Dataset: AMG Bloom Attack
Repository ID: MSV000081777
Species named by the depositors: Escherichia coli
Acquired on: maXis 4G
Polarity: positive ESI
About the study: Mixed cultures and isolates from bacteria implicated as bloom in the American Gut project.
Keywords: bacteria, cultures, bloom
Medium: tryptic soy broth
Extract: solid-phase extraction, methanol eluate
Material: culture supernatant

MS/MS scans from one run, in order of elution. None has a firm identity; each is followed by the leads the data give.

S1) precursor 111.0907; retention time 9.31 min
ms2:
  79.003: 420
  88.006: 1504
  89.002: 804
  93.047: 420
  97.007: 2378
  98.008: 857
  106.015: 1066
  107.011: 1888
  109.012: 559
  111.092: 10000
Ion formula probably C6H11N2+. A better scan would help confirm this.

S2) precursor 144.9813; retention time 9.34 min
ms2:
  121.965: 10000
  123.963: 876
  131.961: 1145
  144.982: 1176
Reads as inorganic or metal-containing ion. (p = 0.80)

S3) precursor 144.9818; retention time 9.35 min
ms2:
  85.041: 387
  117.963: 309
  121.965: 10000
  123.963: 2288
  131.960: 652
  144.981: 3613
Reads as inorganic or metal-containing ion. (p = 0.80)

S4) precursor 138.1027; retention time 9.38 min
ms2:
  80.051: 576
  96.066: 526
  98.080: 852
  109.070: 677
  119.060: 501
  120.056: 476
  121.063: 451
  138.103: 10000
The ion is C7H12N3+. A better scan would help confirm this.

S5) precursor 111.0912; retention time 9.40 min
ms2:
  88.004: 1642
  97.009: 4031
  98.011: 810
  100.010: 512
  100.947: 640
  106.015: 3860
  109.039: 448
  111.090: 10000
Ion formula probably C6H11N2+. A better scan would help confirm this.

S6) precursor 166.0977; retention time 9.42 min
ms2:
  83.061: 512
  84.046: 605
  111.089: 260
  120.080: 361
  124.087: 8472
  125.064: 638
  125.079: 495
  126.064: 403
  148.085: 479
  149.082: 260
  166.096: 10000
C8H12N3O+; most likely C8H11N3O as [M+H]+. No structure assigned. A better scan would help confirm this. (p = 0.84).
Fragment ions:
- 83.061 = C4H7N2+ (C4H5NO lost)
- 84.046 = C4H6NO+ (C4H6N2 lost)
- 124.087 = C6H10N3+ (C2H2O lost)
- 166.096 = precursor
Possible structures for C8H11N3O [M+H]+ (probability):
- N-(2,5-dimethylpyrimidin-4-yl)acetamide, CC(=O)Nc1nc(C)ncc1C (in silico): 0.08
- CC(=O)Nc1cnc(C)nc1C (in silico): 0.04
- CC(=O)Nc1nc(C)cnc1C (in silico): 0.03
- something else: 0.85

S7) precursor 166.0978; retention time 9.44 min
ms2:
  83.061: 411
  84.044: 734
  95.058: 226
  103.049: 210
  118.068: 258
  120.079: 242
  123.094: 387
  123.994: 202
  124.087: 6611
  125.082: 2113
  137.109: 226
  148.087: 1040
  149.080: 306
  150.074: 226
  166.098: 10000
C8H12N3O+; most likely C8H11N3O as [M+H]+. No structure assigned. (p = 0.86).
Fragment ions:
- 83.061 = C4H7N2+ (C4H5NO lost)
- 84.044 = C4H6NO+ (C4H6N2 lost)
- 124.087 = C6H10N3+ (C2H2O lost)
- 148.087 = C8H10N3+ (H2O lost)
- 166.098 = precursor
Possible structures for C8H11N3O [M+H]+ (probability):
- N-(2,5-dimethylpyrimidin-4-yl)acetamide, CC(=O)Nc1nc(C)ncc1C (in silico): 0.09
- CC(=O)Nc1cnc(C)nc1C (in silico): 0.04
- CC(=O)Nc1nc(C)cnc1C (in silico): 0.04
- something else: 0.83

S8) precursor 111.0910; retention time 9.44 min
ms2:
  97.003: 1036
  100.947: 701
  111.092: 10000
Ion formula probably C6H11N2+. A better scan would help confirm this.

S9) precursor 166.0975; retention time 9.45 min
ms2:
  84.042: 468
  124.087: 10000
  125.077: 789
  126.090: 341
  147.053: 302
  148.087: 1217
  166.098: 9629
C8H12N3O+; most likely C8H11N3O as [M+H]+. No structure assigned. (p = 0.88).
Fragment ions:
- 124.087 = C6H10N3+ (C2H2O lost)
- 148.087 = C8H10N3+ (H2O lost)
- 166.098 = precursor
Possible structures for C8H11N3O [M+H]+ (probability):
- CC(=O)Nc1ccc(C)c(N)n1 (in silico): 0.08
- CC(=O)Nc1cc(C)cc(N)n1 (in silico): 0.04
- CC(=O)Nc1nc(N)ccc1C (in silico): 0.03
- something else: 0.85

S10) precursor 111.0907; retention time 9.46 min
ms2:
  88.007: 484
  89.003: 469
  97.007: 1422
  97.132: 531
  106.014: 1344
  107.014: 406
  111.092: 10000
Ion formula probably C6H11N2+.

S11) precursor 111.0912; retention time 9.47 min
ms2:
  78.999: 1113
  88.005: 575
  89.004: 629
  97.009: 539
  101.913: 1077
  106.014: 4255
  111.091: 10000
Ion formula probably C6H11N2+. A better scan would help confirm this.

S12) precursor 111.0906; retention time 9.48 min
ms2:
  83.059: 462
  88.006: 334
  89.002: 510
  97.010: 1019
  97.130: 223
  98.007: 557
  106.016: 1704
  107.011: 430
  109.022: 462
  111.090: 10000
Ion formula probably C6H11N2+. A better scan would help confirm this.

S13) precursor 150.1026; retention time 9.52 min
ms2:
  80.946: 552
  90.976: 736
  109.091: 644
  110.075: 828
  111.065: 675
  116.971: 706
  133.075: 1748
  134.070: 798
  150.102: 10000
C8H12N3+; most likely C8H11N3 as [M+H]+. No structure assigned.

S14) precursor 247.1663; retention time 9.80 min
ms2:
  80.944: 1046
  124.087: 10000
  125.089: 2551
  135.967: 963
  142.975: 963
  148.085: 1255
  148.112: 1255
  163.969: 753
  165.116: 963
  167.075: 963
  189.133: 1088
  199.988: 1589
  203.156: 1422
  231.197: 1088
The ion is C12H19N6+. A better scan would help confirm this. (p = 0.96).
Fragment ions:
- 124.087 = C6H10N3+ (C6H9N3 lost)
- 148.085 = C8H10N3+ (C4H9N3 lost)

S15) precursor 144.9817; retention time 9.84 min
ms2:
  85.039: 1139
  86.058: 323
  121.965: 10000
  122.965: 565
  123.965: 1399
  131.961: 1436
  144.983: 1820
Reads as inorganic or metal-containing ion. (p = 0.80)
